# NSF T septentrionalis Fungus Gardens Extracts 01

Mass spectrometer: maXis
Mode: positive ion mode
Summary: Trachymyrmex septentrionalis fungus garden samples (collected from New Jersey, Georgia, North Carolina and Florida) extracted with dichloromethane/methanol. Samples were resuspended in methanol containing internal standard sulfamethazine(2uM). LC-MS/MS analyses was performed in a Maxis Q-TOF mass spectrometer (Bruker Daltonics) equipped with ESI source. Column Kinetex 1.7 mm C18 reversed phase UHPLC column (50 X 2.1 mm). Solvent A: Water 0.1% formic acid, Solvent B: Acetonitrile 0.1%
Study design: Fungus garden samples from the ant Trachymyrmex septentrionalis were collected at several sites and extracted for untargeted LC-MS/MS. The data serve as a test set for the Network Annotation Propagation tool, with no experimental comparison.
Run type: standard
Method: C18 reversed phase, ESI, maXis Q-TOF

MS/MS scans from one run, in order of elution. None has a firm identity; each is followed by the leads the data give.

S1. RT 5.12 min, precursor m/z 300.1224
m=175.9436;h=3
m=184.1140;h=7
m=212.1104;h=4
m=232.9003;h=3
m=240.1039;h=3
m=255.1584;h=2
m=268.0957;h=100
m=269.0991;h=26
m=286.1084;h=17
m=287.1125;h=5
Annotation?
Ion formula probably C17H18NO4+. This scan alone may not settle the call. Estimated probability 0.76.
Peaks:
- m/z 268.0957 C16H14NO3+ loss of CH4O
- m/z 286.1084 C16H16NO4+ loss of CH2

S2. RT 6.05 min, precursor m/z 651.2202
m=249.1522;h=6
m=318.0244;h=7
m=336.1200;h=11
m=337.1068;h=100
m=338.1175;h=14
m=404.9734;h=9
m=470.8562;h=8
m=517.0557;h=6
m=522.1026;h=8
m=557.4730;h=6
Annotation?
Ion formula probably C36H36NaO10+. Estimated probability 0.59.
Peaks:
- m/z 336.1200 C17H20O7+•
- m/z 337.1068 C20H17O5+

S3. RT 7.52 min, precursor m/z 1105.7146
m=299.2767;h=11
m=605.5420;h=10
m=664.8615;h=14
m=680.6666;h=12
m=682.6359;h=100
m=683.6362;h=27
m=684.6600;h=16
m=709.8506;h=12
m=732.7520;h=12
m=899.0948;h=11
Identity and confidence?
Ion formula probably C54H107NO19P+. The selected precursor is its M+1 isotope peak. Estimated probability 0.71.

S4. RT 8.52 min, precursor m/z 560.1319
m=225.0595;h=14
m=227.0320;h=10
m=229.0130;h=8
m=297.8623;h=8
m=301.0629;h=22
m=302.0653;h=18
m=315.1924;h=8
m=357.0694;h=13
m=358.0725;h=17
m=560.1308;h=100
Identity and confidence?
Ion formula probably C28H22F4NO7+. Estimated probability 0.52.
Possible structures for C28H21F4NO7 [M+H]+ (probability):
- galicaftor, O=C(O)c1ccc(C2CC(NC(=O)C3(c4ccc5c(c4)OC(F)(F)O5)CC3)c3ccc(OC(F)F)cc3O2)cc1 (0.44)
- none of these (0.56)
Peaks:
- m/z 227.0320 C11H6F3O2+
- m/z 560.1308 C28H22F4NO7+ (precursor)

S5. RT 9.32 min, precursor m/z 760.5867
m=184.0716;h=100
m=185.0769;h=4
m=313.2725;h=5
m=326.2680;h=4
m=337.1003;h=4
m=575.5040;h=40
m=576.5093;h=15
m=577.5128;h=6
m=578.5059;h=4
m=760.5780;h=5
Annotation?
Ion formula probably C42H83NO8P+.

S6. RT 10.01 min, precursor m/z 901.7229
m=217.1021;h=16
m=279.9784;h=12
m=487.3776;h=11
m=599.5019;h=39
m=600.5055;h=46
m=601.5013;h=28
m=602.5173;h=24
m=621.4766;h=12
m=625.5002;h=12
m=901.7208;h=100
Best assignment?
Ion formula probably C57H98NaO6+.

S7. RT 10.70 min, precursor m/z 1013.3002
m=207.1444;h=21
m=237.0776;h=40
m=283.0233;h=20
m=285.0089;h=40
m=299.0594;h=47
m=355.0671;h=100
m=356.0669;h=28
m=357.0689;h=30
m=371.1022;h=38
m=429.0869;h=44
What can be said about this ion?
Reads as siloxane background ion. This scan alone may not settle the call. Estimated probability 0.92.

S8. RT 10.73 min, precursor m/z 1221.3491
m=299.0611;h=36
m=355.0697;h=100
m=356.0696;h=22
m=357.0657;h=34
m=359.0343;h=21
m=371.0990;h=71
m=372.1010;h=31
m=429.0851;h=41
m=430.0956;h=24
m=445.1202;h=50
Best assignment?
Reads as siloxane background ion. Estimated probability 0.95.

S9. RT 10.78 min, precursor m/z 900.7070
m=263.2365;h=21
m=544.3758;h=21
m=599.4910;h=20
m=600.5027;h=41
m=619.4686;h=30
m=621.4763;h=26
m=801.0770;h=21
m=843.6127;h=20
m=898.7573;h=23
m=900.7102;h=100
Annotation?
Ion formula probably C58H94NO6+.

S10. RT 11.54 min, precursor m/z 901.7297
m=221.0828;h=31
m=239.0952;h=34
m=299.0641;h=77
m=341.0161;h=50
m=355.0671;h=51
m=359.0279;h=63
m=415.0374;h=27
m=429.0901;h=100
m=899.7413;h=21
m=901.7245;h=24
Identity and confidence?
Ion formula probably C57H98NaO6+. This scan alone may not settle the call. Some main peaks are unassigned, so the spectrum may be mixed.

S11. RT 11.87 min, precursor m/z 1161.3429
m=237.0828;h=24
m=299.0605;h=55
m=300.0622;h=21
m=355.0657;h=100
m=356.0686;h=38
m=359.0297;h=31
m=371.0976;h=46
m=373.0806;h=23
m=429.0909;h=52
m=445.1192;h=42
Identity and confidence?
Reads as siloxane background ion. This scan alone may not settle the call. Estimated probability 0.93.

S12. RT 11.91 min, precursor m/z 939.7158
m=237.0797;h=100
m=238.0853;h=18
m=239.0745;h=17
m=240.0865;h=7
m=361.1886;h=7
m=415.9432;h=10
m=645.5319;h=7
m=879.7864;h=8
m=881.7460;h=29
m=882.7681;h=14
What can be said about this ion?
Ion formula probably C53H100N2O9P+.
